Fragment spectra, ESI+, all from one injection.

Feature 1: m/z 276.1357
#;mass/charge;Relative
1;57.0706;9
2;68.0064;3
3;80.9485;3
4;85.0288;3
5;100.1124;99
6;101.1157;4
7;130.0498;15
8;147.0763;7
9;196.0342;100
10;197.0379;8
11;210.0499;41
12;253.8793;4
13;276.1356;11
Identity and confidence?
Fragments with one fitting formula: 147.0763 C5H11N2O3+, 130.0498 C5H8NO3+, 100.1124 C6H14N+. No confident formula. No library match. Observed at 0.5 min.

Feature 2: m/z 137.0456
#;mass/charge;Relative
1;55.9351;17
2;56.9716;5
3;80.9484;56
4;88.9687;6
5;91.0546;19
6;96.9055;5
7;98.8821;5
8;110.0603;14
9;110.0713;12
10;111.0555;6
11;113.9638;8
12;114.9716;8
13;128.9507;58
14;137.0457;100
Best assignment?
Composition C5H5N4O+; not identified further. This scan alone may not settle the call. Much of the strong signal is not assigned to this ion. Observed at 0.4 min.

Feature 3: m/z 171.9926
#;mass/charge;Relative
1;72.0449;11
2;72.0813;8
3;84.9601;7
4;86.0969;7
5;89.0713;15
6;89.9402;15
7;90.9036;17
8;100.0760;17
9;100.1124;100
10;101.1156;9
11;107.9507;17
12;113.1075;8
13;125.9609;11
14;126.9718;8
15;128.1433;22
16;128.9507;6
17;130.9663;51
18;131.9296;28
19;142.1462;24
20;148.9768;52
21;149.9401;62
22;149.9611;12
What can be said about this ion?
Reads as inorganic or metal-containing ion. Estimated probability 0.80. Observed at 0.6 min.

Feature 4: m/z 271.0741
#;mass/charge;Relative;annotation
1;140.0163;100;C6H6NOS+
2;141.0198;7;
3;142.0121;5;
4;152.0704;3;
5;166.0319;8;C8H8NOS+
6;182.0267;61;C8H8NO2S+ (*Sc1cc(NC(C)=O)ccc1O)
7;183.0303;4;
8;184.0225;1;
9;208.0424;32;C10H10NO2S+ (CH5NO2 lost)
10;209.0459;4;
11;211.0532;1;
12;225.0689;5;C10H13N2O2S+ (CH2O2 lost)
13;232.0273;2;
14;254.0086;1;
15;254.0475;5;C11H12NO4S+ (NH3 lost)
16;271.0742;8;C11H15N2O4S+ precursor
Annotation?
Likely 3-(Cystein-S-yl)paracetamol, CC(=O)Nc1ccc(O)c(SCC(N)C(=O)O)c1 (C11H14N2O4S, [M+H]+). Likely class: Carboxylic acids and derivatives. Estimated probability 0.76. Observed at 0.5 min.
Ranked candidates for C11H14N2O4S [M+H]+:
  0.76 3-(Cystein-S-yl)paracetamol, CC(=O)Nc1ccc(O)c(SCC(N)C(=O)O)c1
  0.24 other

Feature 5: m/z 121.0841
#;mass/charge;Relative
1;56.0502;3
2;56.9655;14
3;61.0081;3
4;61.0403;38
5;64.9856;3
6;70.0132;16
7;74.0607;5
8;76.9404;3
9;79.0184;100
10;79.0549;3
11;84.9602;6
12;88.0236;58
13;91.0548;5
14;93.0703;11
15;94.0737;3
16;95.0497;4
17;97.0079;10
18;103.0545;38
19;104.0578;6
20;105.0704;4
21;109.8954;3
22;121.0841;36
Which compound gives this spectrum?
Ion formula probably C8H10N+. The selected precursor is its M+1 isotope peak. Observed at 0.5 min.

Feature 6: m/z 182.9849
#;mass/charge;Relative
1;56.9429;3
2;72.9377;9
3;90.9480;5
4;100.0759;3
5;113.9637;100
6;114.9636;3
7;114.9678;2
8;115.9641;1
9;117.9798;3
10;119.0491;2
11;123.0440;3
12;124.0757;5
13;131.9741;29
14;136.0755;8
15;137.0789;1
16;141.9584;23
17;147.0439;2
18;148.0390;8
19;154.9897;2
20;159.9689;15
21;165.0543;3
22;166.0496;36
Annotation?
Reads as inorganic or metal-containing ion. Estimated probability 0.80. Observed at 0.4 min.

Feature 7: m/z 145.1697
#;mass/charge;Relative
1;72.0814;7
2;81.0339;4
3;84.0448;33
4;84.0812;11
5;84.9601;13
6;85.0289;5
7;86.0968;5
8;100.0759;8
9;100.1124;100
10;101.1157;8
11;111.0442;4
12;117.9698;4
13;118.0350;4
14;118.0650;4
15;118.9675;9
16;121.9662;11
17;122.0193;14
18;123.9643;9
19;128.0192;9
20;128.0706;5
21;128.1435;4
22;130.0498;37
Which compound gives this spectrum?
Likely formula C8H20N2 ([M+H]+, ion C8H21N2+). Much of the strong signal is not assigned to this ion. Observed at 0.6 min.

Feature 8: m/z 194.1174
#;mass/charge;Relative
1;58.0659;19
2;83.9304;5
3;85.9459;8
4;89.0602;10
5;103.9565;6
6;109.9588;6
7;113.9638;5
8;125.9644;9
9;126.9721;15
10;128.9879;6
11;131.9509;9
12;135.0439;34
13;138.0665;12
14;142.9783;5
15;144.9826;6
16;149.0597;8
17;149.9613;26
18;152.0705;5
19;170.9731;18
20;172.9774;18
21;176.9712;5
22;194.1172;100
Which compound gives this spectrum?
Composition C11H16NO2+; not identified further. This scan alone may not settle the call. Observed at 0.5 min.

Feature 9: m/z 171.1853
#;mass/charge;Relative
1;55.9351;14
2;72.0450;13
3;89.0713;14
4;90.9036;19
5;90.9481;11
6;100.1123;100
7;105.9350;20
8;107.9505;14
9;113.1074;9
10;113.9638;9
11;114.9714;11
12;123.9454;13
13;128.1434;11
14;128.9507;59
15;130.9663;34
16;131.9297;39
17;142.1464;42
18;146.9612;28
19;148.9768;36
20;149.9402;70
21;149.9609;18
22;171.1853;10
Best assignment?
Likely formula C10H22N2 ([M+H]+, ion C10H23N2+). Much of the strong signal is not assigned to this ion. Observed at 0.4 min.

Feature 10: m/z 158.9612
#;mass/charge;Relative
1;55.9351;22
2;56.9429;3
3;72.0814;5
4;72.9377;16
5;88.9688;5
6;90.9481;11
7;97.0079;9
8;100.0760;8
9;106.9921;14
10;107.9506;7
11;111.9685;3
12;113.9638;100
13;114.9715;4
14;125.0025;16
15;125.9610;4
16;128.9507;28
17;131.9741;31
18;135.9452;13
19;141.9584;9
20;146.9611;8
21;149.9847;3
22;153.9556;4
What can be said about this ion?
Reads as inorganic or metal-containing ion. Estimated probability 0.80. Observed at 0.5 min.

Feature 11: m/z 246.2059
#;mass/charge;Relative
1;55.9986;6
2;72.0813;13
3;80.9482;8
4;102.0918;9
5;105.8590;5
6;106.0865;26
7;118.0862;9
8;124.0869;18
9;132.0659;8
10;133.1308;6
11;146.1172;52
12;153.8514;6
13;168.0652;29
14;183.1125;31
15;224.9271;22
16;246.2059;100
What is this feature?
Ion formula probably C13H28NO3+. Observed at 0.4 min.

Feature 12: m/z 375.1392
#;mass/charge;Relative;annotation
1;80.9483;4;
2;85.0288;3;
3;92.0607;1;
4;108.0446;13;C6H6NO+
5;113.0235;1;
6;140.0704;2;
7;141.0178;2;
8;164.9201;1;
9;182.0809;100;C9H12NO3+
10;183.0844;12;
11;204.9405;1;
12;233.9609;1;
13;297.9802;1;
Which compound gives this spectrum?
[M+NH4]+ of C15H19NO9; a weak lead is COc1cc(NC(C)=O)ccc1OC1OC(C(=O)O)C(O)C(O)C1O or something close to it. Likely class: Organooxygen compounds. Estimated probability 0.63. Observed at 0.6 min.
Ranked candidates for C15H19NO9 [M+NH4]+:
  0.63 COc1cc(NC(C)=O)ccc1OC1OC(C(=O)O)C(O)C(O)C1O
  0.05 COc1ccc(NC(C)=O)cc1OC1OC(C(=O)O)C(O)C(O)C1O (in silico)
  0.32 other

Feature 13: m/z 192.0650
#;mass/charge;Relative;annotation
1;58.0658;5;
2;65.9846;5;
3;72.0586;5;
4;76.9554;5;
5;94.0655;23;C6H8N+ (C4H2O3 lost)
6;99.0079;22;C4H3O3+ (C6H7N lost)
7;104.0496;11;C7H6N+ (C3H4O3 lost)
8;107.9601;12;
9;128.0192;37;
10;129.0184;15;
11;132.0443;8;C8H6NO+ (C2H4O2 lost)
12;135.0440;8;C8H7O2+ (C2H3NO lost)
13;139.0026;11;
14;142.9777;13;
15;146.0598;100;C9H8NO+ (CH2O2 lost)
16;147.0630;14;
17;150.0550;29;C8H8NO2+ (C2H2O lost)
18;150.9354;7;
19;157.0129;7;
20;170.9726;14;
21;174.0547;31;C10H8NO2+ (H2O lost)
22;192.0653;9;C10H10NO3+ precursor
Identity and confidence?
[M+H]+ of C10H9NO3; best candidate, uncertain: 4-anilino-4-oxobut-2-enoic acid, O=C(O)C=CC(=O)Nc1ccccc1. Estimated probability 0.69. Observed at 0.5 min.
Ranked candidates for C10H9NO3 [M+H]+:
  0.69 4-anilino-4-oxobut-2-enoic acid, O=C(O)C=CC(=O)Nc1ccccc1
  0.31 other

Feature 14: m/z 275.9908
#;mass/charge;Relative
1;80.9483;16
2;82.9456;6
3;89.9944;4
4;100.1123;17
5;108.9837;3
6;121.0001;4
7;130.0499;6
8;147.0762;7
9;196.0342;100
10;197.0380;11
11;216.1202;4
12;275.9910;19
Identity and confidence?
Neutral losses: SO3 to 196.0342. No confident formula. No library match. Observed at 0.6 min.

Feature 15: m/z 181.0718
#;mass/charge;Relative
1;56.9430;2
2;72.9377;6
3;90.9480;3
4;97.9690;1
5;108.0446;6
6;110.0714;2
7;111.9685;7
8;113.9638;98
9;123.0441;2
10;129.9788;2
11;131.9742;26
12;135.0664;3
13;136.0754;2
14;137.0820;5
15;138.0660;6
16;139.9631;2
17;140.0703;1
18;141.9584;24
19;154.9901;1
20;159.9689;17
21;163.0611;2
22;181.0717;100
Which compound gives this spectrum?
Composition C7H9N4O2+; not identified further. Much of the strong signal is not assigned to this ion. Observed at 0.6 min.

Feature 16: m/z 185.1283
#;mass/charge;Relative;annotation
1;55.9351;4;
2;84.9601;11;
3;98.0603;6;C5H8NO+ (C4H9NO lost)
4;100.0760;6;C5H10NO+ (C4H7NO lost)
5;100.9673;4;
6;105.9349;3;
7;113.9638;2;
8;114.9564;5;
9;115.9644;3;
10;116.9619;2;
11;116.9720;4;
12;117.9798;9;
13;119.9753;4;
14;125.1073;27;C7H13N2+ (C2H4O2 lost)
15;126.0913;100;C7H12NO+ (C2H5NO lost)
16;127.0947;7;
17;128.9508;2;
18;132.9565;2;
19;143.1177;11;C7H15N2O+ (C2H2O lost)
20;162.9674;3;
21;163.9400;4;
22;185.1282;20;C9H17N2O2+ precursor
Which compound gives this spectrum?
[M+H]+ of C9H16N2O2; best candidate, uncertain: N-[3-(2-oxopyrrolidin-1-yl)propyl]acetamide, CC(=O)NCCCN1CCCC1=O. Estimated probability 0.51. Observed at 0.6 min.
Ranked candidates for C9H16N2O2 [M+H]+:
  0.51 N-[3-(2-oxopyrrolidin-1-yl)propyl]acetamide, CC(=O)NCCCN1CCCC1=O
  0.49 other

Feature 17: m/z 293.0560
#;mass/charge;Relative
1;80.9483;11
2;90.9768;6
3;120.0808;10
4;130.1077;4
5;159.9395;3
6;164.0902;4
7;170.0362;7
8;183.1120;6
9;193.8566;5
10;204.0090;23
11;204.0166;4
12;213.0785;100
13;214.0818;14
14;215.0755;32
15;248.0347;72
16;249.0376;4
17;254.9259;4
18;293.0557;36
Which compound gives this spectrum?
Ion formula probably C11H14N2NaO4S+. This scan alone may not settle the call. Observed at 0.5 min.

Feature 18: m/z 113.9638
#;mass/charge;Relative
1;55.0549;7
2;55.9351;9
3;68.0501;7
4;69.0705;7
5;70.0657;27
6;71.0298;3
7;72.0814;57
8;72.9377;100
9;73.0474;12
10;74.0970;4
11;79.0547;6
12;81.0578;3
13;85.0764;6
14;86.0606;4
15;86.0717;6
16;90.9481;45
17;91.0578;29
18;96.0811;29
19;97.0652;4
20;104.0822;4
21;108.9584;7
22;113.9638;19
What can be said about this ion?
Reads as iron adduct ion (FeC2H4NO+). This scan alone may not settle the call. Estimated probability 0.95. Observed at 0.6 min.

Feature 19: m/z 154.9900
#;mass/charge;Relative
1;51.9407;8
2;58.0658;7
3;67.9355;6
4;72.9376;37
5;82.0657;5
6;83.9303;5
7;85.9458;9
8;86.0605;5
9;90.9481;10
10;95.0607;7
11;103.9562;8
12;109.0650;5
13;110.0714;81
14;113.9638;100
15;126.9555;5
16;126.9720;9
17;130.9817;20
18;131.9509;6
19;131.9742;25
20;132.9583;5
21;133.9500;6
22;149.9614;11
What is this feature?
Reads as inorganic or metal-containing ion. Estimated probability 0.80. Observed at 0.4 min.

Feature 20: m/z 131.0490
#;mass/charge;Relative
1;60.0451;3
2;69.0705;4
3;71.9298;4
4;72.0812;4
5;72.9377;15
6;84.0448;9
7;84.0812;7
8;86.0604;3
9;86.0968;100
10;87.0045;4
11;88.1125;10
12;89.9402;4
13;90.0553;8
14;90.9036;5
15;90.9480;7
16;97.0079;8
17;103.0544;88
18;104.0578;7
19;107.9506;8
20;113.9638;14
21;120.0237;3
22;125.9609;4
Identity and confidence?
Neutral losses: CO to 103.0544. Fragments with one fitting formula: 103.0544 C8H7+, 84.0812 C5H10N+. No confident formula. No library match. Observed at 0.5 min.

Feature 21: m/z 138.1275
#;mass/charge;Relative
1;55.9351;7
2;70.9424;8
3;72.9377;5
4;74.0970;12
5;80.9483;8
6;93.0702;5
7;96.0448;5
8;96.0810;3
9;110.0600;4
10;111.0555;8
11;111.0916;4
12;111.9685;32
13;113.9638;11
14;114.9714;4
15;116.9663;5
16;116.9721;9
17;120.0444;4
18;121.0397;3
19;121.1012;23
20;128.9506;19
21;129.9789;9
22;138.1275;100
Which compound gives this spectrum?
Composition C9H16N+; not identified further. Observed at 0.5 min.

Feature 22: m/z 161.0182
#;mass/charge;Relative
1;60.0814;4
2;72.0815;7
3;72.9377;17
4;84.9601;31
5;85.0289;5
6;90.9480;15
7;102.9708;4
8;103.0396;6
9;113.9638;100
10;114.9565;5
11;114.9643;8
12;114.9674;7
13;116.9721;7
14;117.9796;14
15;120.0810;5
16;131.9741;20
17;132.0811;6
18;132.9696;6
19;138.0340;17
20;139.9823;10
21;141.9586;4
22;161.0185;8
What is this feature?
Reads as inorganic or metal-containing ion. Estimated probability 0.80. Observed at 0.5 min.

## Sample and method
Species: Homo sapiens
Mass spectrometer: Q Exactive
Study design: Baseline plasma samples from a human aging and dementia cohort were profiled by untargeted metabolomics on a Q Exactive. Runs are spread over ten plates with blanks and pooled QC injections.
Material: blood plasma
Title: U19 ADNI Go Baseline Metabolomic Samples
Tags: plasma
